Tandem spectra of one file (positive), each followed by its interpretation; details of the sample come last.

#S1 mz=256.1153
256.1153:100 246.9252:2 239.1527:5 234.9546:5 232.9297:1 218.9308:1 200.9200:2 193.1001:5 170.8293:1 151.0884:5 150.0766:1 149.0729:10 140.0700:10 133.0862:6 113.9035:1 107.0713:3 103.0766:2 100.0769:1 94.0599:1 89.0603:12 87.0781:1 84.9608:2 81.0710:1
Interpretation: The ion is C10H19NNaO5+. A better scan would help confirm this. RT 1.1 min.

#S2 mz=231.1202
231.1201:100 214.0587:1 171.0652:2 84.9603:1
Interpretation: Ion formula probably C9H20NaO5+. A better scan would help confirm this. RT 1.1 min.

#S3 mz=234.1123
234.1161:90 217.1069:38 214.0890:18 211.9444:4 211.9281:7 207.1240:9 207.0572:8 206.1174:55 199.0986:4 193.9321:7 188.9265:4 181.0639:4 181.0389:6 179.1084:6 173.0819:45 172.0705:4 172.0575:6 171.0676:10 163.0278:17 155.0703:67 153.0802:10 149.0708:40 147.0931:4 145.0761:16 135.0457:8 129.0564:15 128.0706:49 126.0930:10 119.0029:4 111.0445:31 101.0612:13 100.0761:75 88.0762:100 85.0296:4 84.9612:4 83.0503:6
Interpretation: Losses from the precursor: CO to 206.1174. Ranked ion formulas (unconfirmed): C13H16NO3+ 0.86. Top candidate: [M+H]+ of C13H15NO3. Under C13H16NO3+: fragments: 206.1174 C12H16NO2+, 179.1084 C11H15O2+, 135.0457 C8H7O2+, 129.0564 C6H9O3+, 128.0706 C6H10NO2+, 126.0930 C7H12NO+, 111.0445 C6H7O2+, 101.0612 C5H9O2+, 100.0761 C5H10NO+, 88.0762 C4H10NO+, 85.0296 C4H5O2+, 83.0503 C5H7O+. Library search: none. RT 1.1 min.

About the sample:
Source: Homo sapiens
MS platform: Q Exactive
Study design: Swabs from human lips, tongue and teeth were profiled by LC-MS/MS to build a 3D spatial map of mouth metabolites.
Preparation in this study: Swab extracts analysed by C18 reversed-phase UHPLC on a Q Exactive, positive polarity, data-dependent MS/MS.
Material: mouth swab
Method: C18 RP-UHPLC, Q Exactive, positive mode
Data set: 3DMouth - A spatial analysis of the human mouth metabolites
